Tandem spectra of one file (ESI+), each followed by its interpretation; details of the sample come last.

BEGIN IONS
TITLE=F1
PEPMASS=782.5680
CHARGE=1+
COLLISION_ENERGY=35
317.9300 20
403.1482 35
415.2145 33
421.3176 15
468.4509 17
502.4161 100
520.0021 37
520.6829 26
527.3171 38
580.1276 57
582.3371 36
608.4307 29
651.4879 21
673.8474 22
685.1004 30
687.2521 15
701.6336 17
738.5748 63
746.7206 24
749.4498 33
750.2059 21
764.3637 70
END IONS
Best ion formula, uncertain: C44H81NO8P+. This scan alone may not settle the call. RT 77.5 min.

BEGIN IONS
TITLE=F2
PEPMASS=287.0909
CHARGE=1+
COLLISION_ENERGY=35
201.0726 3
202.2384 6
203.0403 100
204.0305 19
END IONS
Best ion formula, uncertain: C16H15O5+. This scan alone may not settle the call. Much of the strong signal is not assigned to this ion. RT 76.4 min.

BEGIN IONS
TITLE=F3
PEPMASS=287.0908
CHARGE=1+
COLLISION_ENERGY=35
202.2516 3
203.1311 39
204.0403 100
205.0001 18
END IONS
Best ion formula, uncertain: C16H15O5+. This scan alone may not settle the call. RT 75.5 min.

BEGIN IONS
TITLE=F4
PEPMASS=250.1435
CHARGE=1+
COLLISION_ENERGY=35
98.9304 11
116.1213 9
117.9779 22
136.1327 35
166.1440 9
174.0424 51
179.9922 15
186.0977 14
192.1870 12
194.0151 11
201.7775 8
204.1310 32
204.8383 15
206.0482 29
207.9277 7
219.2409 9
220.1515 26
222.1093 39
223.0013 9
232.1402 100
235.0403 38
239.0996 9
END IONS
Best ion formula, uncertain: C14H20NO3+. Much of the strong signal is not assigned to this ion. RT 77.8 min.

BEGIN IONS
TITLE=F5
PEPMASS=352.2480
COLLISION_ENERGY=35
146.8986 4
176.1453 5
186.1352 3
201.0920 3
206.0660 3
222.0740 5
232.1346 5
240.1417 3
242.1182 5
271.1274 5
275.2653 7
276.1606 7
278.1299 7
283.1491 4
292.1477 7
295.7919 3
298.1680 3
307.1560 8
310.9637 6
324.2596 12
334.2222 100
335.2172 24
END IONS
Best ion formula, uncertain: C20H34NO4+. This scan alone may not settle the call. Much of the strong signal is not assigned to this ion. RT 75.3 min.

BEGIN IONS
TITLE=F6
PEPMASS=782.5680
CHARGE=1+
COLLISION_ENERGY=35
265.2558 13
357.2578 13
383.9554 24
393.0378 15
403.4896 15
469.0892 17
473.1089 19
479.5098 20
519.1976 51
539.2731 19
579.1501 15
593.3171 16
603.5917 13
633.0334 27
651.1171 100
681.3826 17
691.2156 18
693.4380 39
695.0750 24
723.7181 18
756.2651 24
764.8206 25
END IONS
Best ion formula, uncertain: C44H81NO8P+. Much of the strong signal is not assigned to this ion. RT 77.5 min.

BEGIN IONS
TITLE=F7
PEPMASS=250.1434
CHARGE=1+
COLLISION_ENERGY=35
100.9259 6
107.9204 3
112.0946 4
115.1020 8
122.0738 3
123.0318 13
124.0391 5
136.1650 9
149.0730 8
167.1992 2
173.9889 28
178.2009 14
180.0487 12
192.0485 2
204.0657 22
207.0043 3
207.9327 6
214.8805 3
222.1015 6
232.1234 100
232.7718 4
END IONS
Best ion formula, uncertain: C14H20NO3+. This scan alone may not settle the call. Much of the strong signal is not assigned to this ion. RT 77.8 min.

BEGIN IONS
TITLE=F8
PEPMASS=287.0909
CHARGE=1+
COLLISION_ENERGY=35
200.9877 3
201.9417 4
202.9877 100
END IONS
Best ion formula, uncertain: C16H15O5+. This scan alone may not settle the call. Much of the strong signal is not assigned to this ion. RT 76.3 min.

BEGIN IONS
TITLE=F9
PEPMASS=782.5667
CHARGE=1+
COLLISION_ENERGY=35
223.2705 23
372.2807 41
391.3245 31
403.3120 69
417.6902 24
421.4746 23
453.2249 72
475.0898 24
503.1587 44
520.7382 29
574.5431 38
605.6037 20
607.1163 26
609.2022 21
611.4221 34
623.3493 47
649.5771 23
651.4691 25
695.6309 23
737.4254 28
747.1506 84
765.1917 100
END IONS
Best ion formula, uncertain: C44H81NO8P+. This scan alone may not settle the call. Much of the strong signal is not assigned to this ion. RT 75.5 min.

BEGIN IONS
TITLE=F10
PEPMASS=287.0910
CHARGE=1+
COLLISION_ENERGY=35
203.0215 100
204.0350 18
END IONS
Best ion formula, uncertain: C16H15O5+. This scan alone may not settle the call. Much of the strong signal is not assigned to this ion. RT 75.3 min.

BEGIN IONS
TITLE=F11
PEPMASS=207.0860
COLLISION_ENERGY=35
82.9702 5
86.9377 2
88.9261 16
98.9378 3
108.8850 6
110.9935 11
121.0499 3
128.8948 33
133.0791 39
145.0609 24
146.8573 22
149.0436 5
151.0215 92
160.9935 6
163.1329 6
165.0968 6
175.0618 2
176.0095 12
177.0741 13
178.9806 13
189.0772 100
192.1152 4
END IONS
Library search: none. Formula: undetermined. RT 77.6 min.

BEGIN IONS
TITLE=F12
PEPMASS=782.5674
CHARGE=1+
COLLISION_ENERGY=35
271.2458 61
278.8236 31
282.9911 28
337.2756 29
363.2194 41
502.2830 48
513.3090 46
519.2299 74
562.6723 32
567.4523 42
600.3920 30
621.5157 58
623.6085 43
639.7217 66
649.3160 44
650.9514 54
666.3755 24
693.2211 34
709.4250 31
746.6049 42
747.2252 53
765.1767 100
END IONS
Best ion formula, uncertain: C44H81NO8P+. Much of the strong signal is not assigned to this ion. RT 76.2 min.

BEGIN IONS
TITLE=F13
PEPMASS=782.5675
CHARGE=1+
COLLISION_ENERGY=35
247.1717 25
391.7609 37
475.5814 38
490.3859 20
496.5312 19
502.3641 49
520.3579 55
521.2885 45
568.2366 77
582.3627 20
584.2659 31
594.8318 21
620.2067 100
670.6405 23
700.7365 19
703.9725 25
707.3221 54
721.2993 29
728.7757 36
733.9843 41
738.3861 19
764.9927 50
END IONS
Best ion formula, uncertain: C44H81NO8P+. This scan alone may not settle the call. Much of the strong signal is not assigned to this ion. RT 77.5 min.

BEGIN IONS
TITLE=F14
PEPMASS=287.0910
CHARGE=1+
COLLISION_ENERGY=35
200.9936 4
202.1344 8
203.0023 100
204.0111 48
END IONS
Best ion formula, uncertain: C16H15O5+. This scan alone may not settle the call. Much of the strong signal is not assigned to this ion. RT 77.6 min.

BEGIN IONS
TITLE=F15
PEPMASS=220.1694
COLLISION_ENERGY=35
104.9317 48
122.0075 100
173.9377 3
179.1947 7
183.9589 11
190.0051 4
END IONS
Best ion formula, uncertain: C14H22NO+. Much of the strong signal is not assigned to this ion. RT 76.4 min.

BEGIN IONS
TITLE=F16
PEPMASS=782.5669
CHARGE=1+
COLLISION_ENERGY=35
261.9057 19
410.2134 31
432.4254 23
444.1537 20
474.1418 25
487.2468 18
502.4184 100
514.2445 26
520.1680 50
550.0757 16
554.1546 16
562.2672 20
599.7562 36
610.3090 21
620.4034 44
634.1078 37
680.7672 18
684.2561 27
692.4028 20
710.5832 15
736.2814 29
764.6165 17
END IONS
Best ion formula, uncertain: C44H81NO8P+. This scan alone may not settle the call. Much of the strong signal is not assigned to this ion. RT 75.9 min.

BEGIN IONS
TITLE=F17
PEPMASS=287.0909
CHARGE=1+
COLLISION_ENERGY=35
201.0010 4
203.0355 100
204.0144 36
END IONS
Best ion formula, uncertain: C16H15O5+. This scan alone may not settle the call. RT 77.5 min.

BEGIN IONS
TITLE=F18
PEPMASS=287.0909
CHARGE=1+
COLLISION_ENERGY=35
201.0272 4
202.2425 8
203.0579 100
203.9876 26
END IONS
Best ion formula, uncertain: C16H15O5+. This scan alone may not settle the call. Much of the strong signal is not assigned to this ion. RT 76.4 min.

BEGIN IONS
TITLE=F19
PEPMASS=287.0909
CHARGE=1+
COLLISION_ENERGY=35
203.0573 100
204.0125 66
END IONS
Best ion formula, uncertain: C16H15O5+. This scan alone may not settle the call. Much of the strong signal is not assigned to this ion. RT 75.8 min.

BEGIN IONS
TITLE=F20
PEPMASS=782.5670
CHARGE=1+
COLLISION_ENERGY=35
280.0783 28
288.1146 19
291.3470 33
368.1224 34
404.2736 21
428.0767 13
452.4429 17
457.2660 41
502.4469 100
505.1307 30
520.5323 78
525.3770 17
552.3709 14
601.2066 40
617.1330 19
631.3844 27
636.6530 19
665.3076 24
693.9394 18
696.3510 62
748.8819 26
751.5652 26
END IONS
A weak lead: PC 34:1, C42H82NO8P, [M+Na]+. RT 76.9 min.

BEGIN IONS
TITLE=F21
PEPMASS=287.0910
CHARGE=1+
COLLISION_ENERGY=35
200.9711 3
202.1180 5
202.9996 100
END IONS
Best ion formula, uncertain: C16H15O5+. This scan alone may not settle the call. Much of the strong signal is not assigned to this ion. RT 77.5 min.

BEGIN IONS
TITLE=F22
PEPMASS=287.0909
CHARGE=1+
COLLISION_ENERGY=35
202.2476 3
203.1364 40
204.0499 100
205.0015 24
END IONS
Best ion formula, uncertain: C16H15O5+. This scan alone may not settle the call. Much of the strong signal is not assigned to this ion. RT 75.5 min.

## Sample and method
Listed for the study as a whole: Petroselinum crispum, blank sample
MS platform: LTQ-FT (Thermo Fisher Scientific)
Sample: organism: Petroselinum crispum; cultivar: Paramount; tissue: shoot; treatment: greenhouse grown, 15N labeled
Study: LC-MS analysis of parsley
